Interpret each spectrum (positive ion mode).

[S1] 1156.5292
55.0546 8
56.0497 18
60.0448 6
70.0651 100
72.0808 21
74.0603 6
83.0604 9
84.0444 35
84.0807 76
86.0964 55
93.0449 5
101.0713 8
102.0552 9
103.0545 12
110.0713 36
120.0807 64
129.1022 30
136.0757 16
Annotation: Low-mass fragments fit 136.0757 C8H10NO+, 129.1022 C6H13N2O+, 120.0807 C8H10N+, 110.0713 C5H8N3+, 103.0545 C8H7+, 102.0552 C4H8NO2+, 101.0713 C4H9N2O+, 93.0449 C5H5N2+, 86.0964 C5H12N+, 84.0807 C5H10N+, 84.0444 C4H6NO+, 83.0604 C4H7N2+, 74.0603 C3H8NO+, 72.0808 C4H10N+, 70.0651 C4H8N+, 60.0448 C2H6NO+, 56.0497 C3H6N+, 55.0546 C4H7+. Possible markers: 136.0757 (tyrosine immonium), 120.0807 (phenylalanine immonium), 110.0713 (histidine immonium). Elutes at 325 s.

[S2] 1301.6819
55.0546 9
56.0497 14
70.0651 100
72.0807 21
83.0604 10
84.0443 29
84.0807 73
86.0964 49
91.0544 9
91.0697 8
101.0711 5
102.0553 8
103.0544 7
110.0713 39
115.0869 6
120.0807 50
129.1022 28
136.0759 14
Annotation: Low-mass fragments fit 136.0759 C8H10NO+, 129.1022 C6H13N2O+, 120.0807 C8H10N+, 115.0869 C5H11N2O+, 110.0713 C5H8N3+, 103.0544 C8H7+, 102.0553 C4H8NO2+, 101.0711 C4H9N2O+, 91.0544 C7H7+, 86.0964 C5H12N+, 84.0807 C5H10N+, 84.0443 C4H6NO+, 83.0604 C4H7N2+, 72.0807 C4H10N+, 70.0651 C4H8N+, 56.0497 C3H6N+, 55.0546 C4H7+. Possible markers: 120.0807 (phenylalanine immonium), 110.0713 (histidine immonium), 86.0964 (leucine or isoleucine immonium). Elutes at 320 s.

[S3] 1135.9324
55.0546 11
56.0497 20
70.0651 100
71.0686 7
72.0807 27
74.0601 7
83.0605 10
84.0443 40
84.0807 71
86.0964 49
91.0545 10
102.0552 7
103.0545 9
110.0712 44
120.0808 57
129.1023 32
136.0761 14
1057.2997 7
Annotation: Low-mass fragments fit 136.0761 C8H10NO+, 129.1023 C6H13N2O+, 120.0808 C8H10N+, 110.0712 C5H8N3+, 103.0545 C8H7+, 102.0552 C4H8NO2+, 91.0545 C7H7+, 86.0964 C5H12N+, 84.0807 C5H10N+, 84.0443 C4H6NO+, 83.0605 C4H7N2+, 74.0601 C3H8NO+, 72.0807 C4H10N+, 70.0651 C4H8N+, 56.0497 C3H6N+, 55.0546 C4H7+. Possible markers: 120.0808 (phenylalanine immonium), 110.0712 (histidine immonium), 86.0964 (leucine or isoleucine immonium). Elutes at 312 s.

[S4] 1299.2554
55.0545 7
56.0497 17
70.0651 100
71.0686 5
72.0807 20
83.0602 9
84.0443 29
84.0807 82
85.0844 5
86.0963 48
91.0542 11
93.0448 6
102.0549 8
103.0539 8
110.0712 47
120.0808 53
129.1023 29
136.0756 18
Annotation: Low-mass fragments fit 136.0756 C8H10NO+, 129.1023 C6H13N2O+, 120.0808 C8H10N+, 110.0712 C5H8N3+, 103.0539 C8H7+, 102.0549 C4H8NO2+, 93.0448 C5H5N2+, 91.0542 C7H7+, 86.0963 C5H12N+, 84.0807 C5H10N+, 84.0443 C4H6NO+, 83.0602 C4H7N2+, 72.0807 C4H10N+, 70.0651 C4H8N+, 56.0497 C3H6N+, 55.0545 C4H7+. Possible markers: 136.0756 (tyrosine immonium), 120.0808 (phenylalanine immonium), 110.0712 (histidine immonium). Elutes at 311 s.

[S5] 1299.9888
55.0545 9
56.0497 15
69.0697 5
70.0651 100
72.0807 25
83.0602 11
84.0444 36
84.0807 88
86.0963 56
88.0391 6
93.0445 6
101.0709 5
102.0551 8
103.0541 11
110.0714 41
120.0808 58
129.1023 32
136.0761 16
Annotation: Low-mass fragments fit 136.0761 C8H10NO+, 129.1023 C6H13N2O+, 120.0808 C8H10N+, 110.0714 C5H8N3+, 103.0541 C8H7+, 102.0551 C4H8NO2+, 101.0709 C4H9N2O+, 93.0445 C5H5N2+, 88.0391 C3H6NO2+, 86.0963 C5H12N+, 84.0807 C5H10N+, 84.0444 C4H6NO+, 83.0602 C4H7N2+, 72.0807 C4H10N+, 70.0651 C4H8N+, 56.0497 C3H6N+, 55.0545 C4H7+. Possible markers: 136.0761 (tyrosine immonium), 120.0808 (phenylalanine immonium), 110.0714 (histidine immonium). Elutes at 310 s.

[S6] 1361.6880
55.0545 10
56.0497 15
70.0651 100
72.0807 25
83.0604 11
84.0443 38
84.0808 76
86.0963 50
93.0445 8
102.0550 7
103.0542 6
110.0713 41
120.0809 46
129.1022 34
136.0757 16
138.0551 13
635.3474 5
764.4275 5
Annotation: Low-mass fragments fit 138.0551 C7H8NO2+, 136.0757 C8H10NO+, 129.1022 C6H13N2O+, 120.0809 C8H10N+, 110.0713 C5H8N3+, 103.0542 C8H7+, 102.0550 C4H8NO2+, 93.0445 C5H5N2+, 86.0963 C5H12N+, 84.0808 C5H10N+, 84.0443 C4H6NO+, 83.0604 C4H7N2+, 72.0807 C4H10N+, 70.0651 C4H8N+, 56.0497 C3H6N+, 55.0545 C4H7+. Possible markers: 136.0757 (tyrosine immonium), 120.0809 (phenylalanine immonium), 110.0713 (histidine immonium). Elutes at 315 s.

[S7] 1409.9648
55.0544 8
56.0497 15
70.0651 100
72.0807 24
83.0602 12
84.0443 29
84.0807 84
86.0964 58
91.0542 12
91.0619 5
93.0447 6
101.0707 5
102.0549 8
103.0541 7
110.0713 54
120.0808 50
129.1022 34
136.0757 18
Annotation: Low-mass fragments fit 136.0757 C8H10NO+, 129.1022 C6H13N2O+, 120.0808 C8H10N+, 110.0713 C5H8N3+, 103.0541 C8H7+, 102.0549 C4H8NO2+, 101.0707 C4H9N2O+, 93.0447 C5H5N2+, 91.0542 C7H7+, 86.0964 C5H12N+, 84.0807 C5H10N+, 84.0443 C4H6NO+, 83.0602 C4H7N2+, 72.0807 C4H10N+, 70.0651 C4H8N+, 56.0497 C3H6N+, 55.0544 C4H7+. Possible markers: 136.0757 (tyrosine immonium), 120.0808 (phenylalanine immonium), 110.0713 (histidine immonium). Elutes at 318 s.

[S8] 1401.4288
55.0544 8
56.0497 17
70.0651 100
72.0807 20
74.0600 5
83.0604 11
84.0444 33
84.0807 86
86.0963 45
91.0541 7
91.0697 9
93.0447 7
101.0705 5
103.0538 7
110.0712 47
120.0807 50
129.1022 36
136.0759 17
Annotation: Low-mass fragments fit 136.0759 C8H10NO+, 129.1022 C6H13N2O+, 120.0807 C8H10N+, 110.0712 C5H8N3+, 103.0538 C8H7+, 101.0705 C4H9N2O+, 93.0447 C5H5N2+, 91.0541 C7H7+, 86.0963 C5H12N+, 84.0807 C5H10N+, 84.0444 C4H6NO+, 83.0604 C4H7N2+, 74.0600 C3H8NO+, 72.0807 C4H10N+, 70.0651 C4H8N+, 56.0497 C3H6N+, 55.0544 C4H7+. Possible markers: 136.0759 (tyrosine immonium), 120.0807 (phenylalanine immonium), 110.0712 (histidine immonium). Elutes at 314 s.

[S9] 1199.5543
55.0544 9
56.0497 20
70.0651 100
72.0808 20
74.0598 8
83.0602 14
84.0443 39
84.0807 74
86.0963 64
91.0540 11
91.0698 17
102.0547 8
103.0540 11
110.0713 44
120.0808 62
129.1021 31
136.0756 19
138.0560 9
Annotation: Low-mass fragments fit 136.0756 C8H10NO+, 129.1021 C6H13N2O+, 120.0808 C8H10N+, 110.0713 C5H8N3+, 103.0540 C8H7+, 102.0547 C4H8NO2+, 91.0540 C7H7+, 86.0963 C5H12N+, 84.0807 C5H10N+, 84.0443 C4H6NO+, 83.0602 C4H7N2+, 74.0598 C3H8NO+, 72.0808 C4H10N+, 70.0651 C4H8N+, 56.0497 C3H6N+, 55.0544 C4H7+. Possible markers: 136.0756 (tyrosine immonium), 120.0808 (phenylalanine immonium), 110.0713 (histidine immonium). Elutes at 323 s.

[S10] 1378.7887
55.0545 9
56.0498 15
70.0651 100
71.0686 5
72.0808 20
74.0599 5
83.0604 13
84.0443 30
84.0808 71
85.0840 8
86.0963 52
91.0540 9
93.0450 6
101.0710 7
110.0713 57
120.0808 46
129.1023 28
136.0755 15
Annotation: Low-mass fragments fit 136.0755 C8H10NO+, 129.1023 C6H13N2O+, 120.0808 C8H10N+, 110.0713 C5H8N3+, 101.0710 C4H9N2O+, 93.0450 C5H5N2+, 91.0540 C7H7+, 86.0963 C5H12N+, 84.0808 C5H10N+, 84.0443 C4H6NO+, 83.0604 C4H7N2+, 72.0808 C4H10N+, 70.0651 C4H8N+, 56.0498 C3H6N+, 55.0545 C4H7+. Possible markers: 120.0808 (phenylalanine immonium), 110.0713 (histidine immonium), 86.0963 (leucine or isoleucine immonium). Elutes at 319 s.

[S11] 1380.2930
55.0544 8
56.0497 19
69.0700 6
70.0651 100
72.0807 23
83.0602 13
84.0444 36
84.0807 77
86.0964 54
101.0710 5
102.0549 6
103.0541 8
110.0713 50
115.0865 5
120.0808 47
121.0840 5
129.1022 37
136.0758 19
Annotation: Low-mass fragments fit 136.0758 C8H10NO+, 129.1022 C6H13N2O+, 120.0808 C8H10N+, 115.0865 C5H11N2O+, 110.0713 C5H8N3+, 103.0541 C8H7+, 102.0549 C4H8NO2+, 101.0710 C4H9N2O+, 86.0964 C5H12N+, 84.0807 C5H10N+, 84.0444 C4H6NO+, 83.0602 C4H7N2+, 72.0807 C4H10N+, 70.0651 C4H8N+, 69.0700 C5H9+, 56.0497 C3H6N+, 55.0544 C4H7+. Possible markers: 136.0758 (tyrosine immonium), 120.0808 (phenylalanine immonium), 110.0713 (histidine immonium). Elutes at 322 s.

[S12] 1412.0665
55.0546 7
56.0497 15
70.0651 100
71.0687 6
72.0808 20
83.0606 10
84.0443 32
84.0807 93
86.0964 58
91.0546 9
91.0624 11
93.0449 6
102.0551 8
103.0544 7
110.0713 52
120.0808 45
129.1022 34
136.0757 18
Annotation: Low-mass fragments fit 136.0757 C8H10NO+, 129.1022 C6H13N2O+, 120.0808 C8H10N+, 110.0713 C5H8N3+, 103.0544 C8H7+, 102.0551 C4H8NO2+, 93.0449 C5H5N2+, 91.0546 C7H7+, 86.0964 C5H12N+, 84.0807 C5H10N+, 84.0443 C4H6NO+, 83.0606 C4H7N2+, 72.0808 C4H10N+, 70.0651 C4H8N+, 56.0497 C3H6N+, 55.0546 C4H7+. Possible markers: 136.0757 (tyrosine immonium), 120.0808 (phenylalanine immonium), 110.0713 (histidine immonium). Elutes at 325 s.

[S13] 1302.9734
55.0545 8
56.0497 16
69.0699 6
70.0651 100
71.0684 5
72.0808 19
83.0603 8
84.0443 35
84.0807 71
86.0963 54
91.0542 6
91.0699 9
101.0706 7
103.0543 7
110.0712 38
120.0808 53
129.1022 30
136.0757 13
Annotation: Low-mass fragments fit 136.0757 C8H10NO+, 129.1022 C6H13N2O+, 120.0808 C8H10N+, 110.0712 C5H8N3+, 103.0543 C8H7+, 101.0706 C4H9N2O+, 91.0542 C7H7+, 86.0963 C5H12N+, 84.0807 C5H10N+, 84.0443 C4H6NO+, 83.0603 C4H7N2+, 72.0808 C4H10N+, 70.0651 C4H8N+, 69.0699 C5H9+, 56.0497 C3H6N+, 55.0545 C4H7+. Possible markers: 120.0808 (phenylalanine immonium), 110.0712 (histidine immonium), 86.0963 (leucine or isoleucine immonium). Elutes at 311 s.

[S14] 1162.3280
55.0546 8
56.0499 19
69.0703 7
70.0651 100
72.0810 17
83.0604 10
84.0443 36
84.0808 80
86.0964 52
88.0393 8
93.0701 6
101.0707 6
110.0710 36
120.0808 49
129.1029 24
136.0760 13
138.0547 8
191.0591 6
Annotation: Low-mass fragments fit 138.0547 C7H8NO2+, 136.0760 C8H10NO+, 120.0808 C8H10N+, 110.0710 C5H8N3+, 101.0707 C4H9N2O+, 93.0701 C7H9+, 88.0393 C3H6NO2+, 86.0964 C5H12N+, 84.0808 C5H10N+, 84.0443 C4H6NO+, 83.0604 C4H7N2+, 72.0810 C4H10N+, 70.0651 C4H8N+, 69.0703 C5H9+, 56.0499 C3H6N+, 55.0546 C4H7+. Possible markers: 120.0808 (phenylalanine immonium), 110.0710 (histidine immonium), 86.0964 (leucine or isoleucine immonium). Elutes at 326 s.

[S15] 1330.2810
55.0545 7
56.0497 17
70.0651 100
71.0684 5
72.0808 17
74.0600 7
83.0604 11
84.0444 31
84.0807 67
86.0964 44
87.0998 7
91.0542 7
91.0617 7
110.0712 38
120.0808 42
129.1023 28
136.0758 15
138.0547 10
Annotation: Low-mass fragments fit 138.0547 C7H8NO2+, 136.0758 C8H10NO+, 129.1023 C6H13N2O+, 120.0808 C8H10N+, 110.0712 C5H8N3+, 91.0542 C7H7+, 86.0964 C5H12N+, 84.0807 C5H10N+, 84.0444 C4H6NO+, 83.0604 C4H7N2+, 74.0600 C3H8NO+, 72.0808 C4H10N+, 70.0651 C4H8N+, 56.0497 C3H6N+, 55.0545 C4H7+. Possible markers: 136.0758 (tyrosine immonium), 120.0808 (phenylalanine immonium), 110.0712 (histidine immonium). Elutes at 319 s.

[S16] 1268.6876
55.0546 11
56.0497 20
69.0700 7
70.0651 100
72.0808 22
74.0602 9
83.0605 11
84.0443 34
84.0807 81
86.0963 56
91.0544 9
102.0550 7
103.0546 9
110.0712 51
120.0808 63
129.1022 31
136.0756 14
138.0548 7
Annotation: Low-mass fragments fit 138.0548 C7H8NO2+, 136.0756 C8H10NO+, 129.1022 C6H13N2O+, 120.0808 C8H10N+, 110.0712 C5H8N3+, 103.0546 C8H7+, 102.0550 C4H8NO2+, 91.0544 C7H7+, 86.0963 C5H12N+, 84.0807 C5H10N+, 84.0443 C4H6NO+, 83.0605 C4H7N2+, 74.0602 C3H8NO+, 72.0808 C4H10N+, 70.0651 C4H8N+, 69.0700 C5H9+, 56.0497 C3H6N+, 55.0546 C4H7+. Possible markers: 120.0808 (phenylalanine immonium), 110.0712 (histidine immonium), 86.0963 (leucine or isoleucine immonium). Elutes at 318 s.

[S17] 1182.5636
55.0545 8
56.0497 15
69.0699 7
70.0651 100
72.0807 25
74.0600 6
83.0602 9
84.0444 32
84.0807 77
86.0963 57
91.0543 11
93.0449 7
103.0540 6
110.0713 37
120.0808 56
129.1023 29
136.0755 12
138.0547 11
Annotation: Low-mass fragments fit 138.0547 C7H8NO2+, 136.0755 C8H10NO+, 129.1023 C6H13N2O+, 120.0808 C8H10N+, 110.0713 C5H8N3+, 103.0540 C8H7+, 93.0449 C5H5N2+, 91.0543 C7H7+, 86.0963 C5H12N+, 84.0807 C5H10N+, 84.0444 C4H6NO+, 83.0602 C4H7N2+, 74.0600 C3H8NO+, 72.0807 C4H10N+, 70.0651 C4H8N+, 69.0699 C5H9+, 56.0497 C3H6N+, 55.0545 C4H7+. Possible markers: 120.0808 (phenylalanine immonium), 110.0713 (histidine immonium), 86.0963 (leucine or isoleucine immonium). Elutes at 309 s.

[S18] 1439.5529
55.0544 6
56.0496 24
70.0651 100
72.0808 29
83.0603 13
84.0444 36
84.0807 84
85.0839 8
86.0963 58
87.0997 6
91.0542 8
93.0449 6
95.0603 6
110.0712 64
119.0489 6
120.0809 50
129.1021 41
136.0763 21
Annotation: Low-mass fragments fit 129.1021 C6H13N2O+, 120.0809 C8H10N+, 110.0712 C5H8N3+, 95.0603 C5H7N2+, 93.0449 C5H5N2+, 91.0542 C7H7+, 86.0963 C5H12N+, 84.0807 C5H10N+, 84.0444 C4H6NO+, 83.0603 C4H7N2+, 72.0808 C4H10N+, 70.0651 C4H8N+, 56.0496 C3H6N+, 55.0544 C4H7+. Possible markers: 120.0809 (phenylalanine immonium), 110.0712 (histidine immonium), 86.0963 (leucine or isoleucine immonium). Elutes at 325 s.

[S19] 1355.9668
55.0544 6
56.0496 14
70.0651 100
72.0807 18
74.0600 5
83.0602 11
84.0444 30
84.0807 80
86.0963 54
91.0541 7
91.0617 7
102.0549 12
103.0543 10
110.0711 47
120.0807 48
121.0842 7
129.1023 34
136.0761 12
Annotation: Low-mass fragments fit 136.0761 C8H10NO+, 129.1023 C6H13N2O+, 120.0807 C8H10N+, 110.0711 C5H8N3+, 103.0543 C8H7+, 102.0549 C4H8NO2+, 91.0541 C7H7+, 86.0963 C5H12N+, 84.0807 C5H10N+, 84.0444 C4H6NO+, 83.0602 C4H7N2+, 74.0600 C3H8NO+, 72.0807 C4H10N+, 70.0651 C4H8N+, 56.0496 C3H6N+, 55.0544 C4H7+. Possible markers: 120.0807 (phenylalanine immonium), 110.0711 (histidine immonium), 86.0963 (leucine or isoleucine immonium). Elutes at 322 s.

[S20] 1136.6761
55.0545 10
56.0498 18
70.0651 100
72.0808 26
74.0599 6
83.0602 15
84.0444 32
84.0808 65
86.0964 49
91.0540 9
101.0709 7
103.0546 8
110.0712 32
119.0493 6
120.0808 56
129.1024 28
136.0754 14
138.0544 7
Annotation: Low-mass fragments fit 138.0544 C7H8NO2+, 136.0754 C8H10NO+, 129.1024 C6H13N2O+, 120.0808 C8H10N+, 110.0712 C5H8N3+, 103.0546 C8H7+, 101.0709 C4H9N2O+, 91.0540 C7H7+, 86.0964 C5H12N+, 84.0808 C5H10N+, 84.0444 C4H6NO+, 83.0602 C4H7N2+, 74.0599 C3H8NO+, 72.0808 C4H10N+, 70.0651 C4H8N+, 56.0498 C3H6N+, 55.0545 C4H7+. Possible markers: 120.0808 (phenylalanine immonium), 110.0712 (histidine immonium), 86.0964 (leucine or isoleucine immonium). Elutes at 324 s.

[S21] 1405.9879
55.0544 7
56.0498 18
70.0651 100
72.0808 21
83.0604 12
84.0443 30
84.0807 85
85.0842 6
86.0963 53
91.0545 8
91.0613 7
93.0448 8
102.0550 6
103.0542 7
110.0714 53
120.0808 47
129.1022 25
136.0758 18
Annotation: Low-mass fragments fit 136.0758 C8H10NO+, 129.1022 C6H13N2O+, 120.0808 C8H10N+, 110.0714 C5H8N3+, 103.0542 C8H7+, 102.0550 C4H8NO2+, 93.0448 C5H5N2+, 91.0545 C7H7+, 86.0963 C5H12N+, 84.0807 C5H10N+, 84.0443 C4H6NO+, 83.0604 C4H7N2+, 72.0808 C4H10N+, 70.0651 C4H8N+, 56.0498 C3H6N+, 55.0544 C4H7+. Possible markers: 136.0758 (tyrosine immonium), 120.0808 (phenylalanine immonium), 110.0714 (histidine immonium). Elutes at 324 s.

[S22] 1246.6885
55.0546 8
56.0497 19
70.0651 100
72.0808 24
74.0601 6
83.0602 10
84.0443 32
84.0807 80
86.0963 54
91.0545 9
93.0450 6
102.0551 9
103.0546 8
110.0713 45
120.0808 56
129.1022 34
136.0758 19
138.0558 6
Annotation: Low-mass fragments fit 136.0758 C8H10NO+, 129.1022 C6H13N2O+, 120.0808 C8H10N+, 110.0713 C5H8N3+, 103.0546 C8H7+, 102.0551 C4H8NO2+, 93.0450 C5H5N2+, 91.0545 C7H7+, 86.0963 C5H12N+, 84.0807 C5H10N+, 84.0443 C4H6NO+, 83.0602 C4H7N2+, 74.0601 C3H8NO+, 72.0808 C4H10N+, 70.0651 C4H8N+, 56.0497 C3H6N+, 55.0546 C4H7+. Possible markers: 136.0758 (tyrosine immonium), 120.0808 (phenylalanine immonium), 110.0713 (histidine immonium). Elutes at 318 s.

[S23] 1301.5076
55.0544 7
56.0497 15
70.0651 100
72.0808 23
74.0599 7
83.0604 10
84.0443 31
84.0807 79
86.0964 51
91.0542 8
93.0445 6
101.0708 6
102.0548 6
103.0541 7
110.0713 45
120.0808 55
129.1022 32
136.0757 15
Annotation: Low-mass fragments fit 136.0757 C8H10NO+, 129.1022 C6H13N2O+, 120.0808 C8H10N+, 110.0713 C5H8N3+, 103.0541 C8H7+, 102.0548 C4H8NO2+, 101.0708 C4H9N2O+, 93.0445 C5H5N2+, 91.0542 C7H7+, 86.0964 C5H12N+, 84.0807 C5H10N+, 84.0443 C4H6NO+, 83.0604 C4H7N2+, 74.0599 C3H8NO+, 72.0808 C4H10N+, 70.0651 C4H8N+, 56.0497 C3H6N+, 55.0544 C4H7+. Possible markers: 136.0757 (tyrosine immonium), 120.0808 (phenylalanine immonium), 110.0713 (histidine immonium). Elutes at 310 s.

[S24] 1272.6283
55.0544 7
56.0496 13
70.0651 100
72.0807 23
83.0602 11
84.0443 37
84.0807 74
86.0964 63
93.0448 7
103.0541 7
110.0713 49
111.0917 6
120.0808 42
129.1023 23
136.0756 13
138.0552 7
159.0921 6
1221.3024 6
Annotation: Low-mass fragments fit 159.0921 C10H11N2+, 138.0552 C7H8NO2+, 136.0756 C8H10NO+, 129.1023 C6H13N2O+, 120.0808 C8H10N+, 111.0917 C6H11N2+, 110.0713 C5H8N3+, 103.0541 C8H7+, 93.0448 C5H5N2+, 86.0964 C5H12N+, 84.0807 C5H10N+, 84.0443 C4H6NO+, 83.0602 C4H7N2+, 72.0807 C4H10N+, 70.0651 C4H8N+, 56.0496 C3H6N+, 55.0544 C4H7+. Possible markers: 120.0808 (phenylalanine immonium), 110.0713 (histidine immonium), 86.0964 (leucine or isoleucine immonium). Elutes at 320 s.

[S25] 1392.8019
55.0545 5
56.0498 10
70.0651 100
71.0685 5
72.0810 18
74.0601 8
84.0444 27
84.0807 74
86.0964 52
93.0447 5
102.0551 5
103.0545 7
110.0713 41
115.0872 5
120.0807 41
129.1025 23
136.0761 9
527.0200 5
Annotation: Low-mass fragments fit 136.0761 C8H10NO+, 129.1025 C6H13N2O+, 120.0807 C8H10N+, 110.0713 C5H8N3+, 103.0545 C8H7+, 86.0964 C5H12N+, 84.0807 C5H10N+, 84.0444 C4H6NO+, 74.0601 C3H8NO+, 72.0810 C4H10N+, 70.0651 C4H8N+, 56.0498 C3H6N+, 55.0545 C4H7+. Possible markers: 120.0807 (phenylalanine immonium), 110.0713 (histidine immonium), 86.0964 (leucine or isoleucine immonium). Elutes at 310 s.

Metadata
Organism: Mus musculus
Acquired on: Q Exactive
Study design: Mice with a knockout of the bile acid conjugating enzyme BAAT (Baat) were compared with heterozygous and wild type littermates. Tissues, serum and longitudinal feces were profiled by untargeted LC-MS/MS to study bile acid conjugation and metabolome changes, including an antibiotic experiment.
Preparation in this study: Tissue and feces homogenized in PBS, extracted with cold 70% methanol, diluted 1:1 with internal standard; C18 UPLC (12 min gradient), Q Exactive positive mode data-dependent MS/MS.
Material: blood serum
Extract: 70% methanol
Project: BAAT knockout mouse metabolome
Keywords: Mouse, bile acid, BAAT
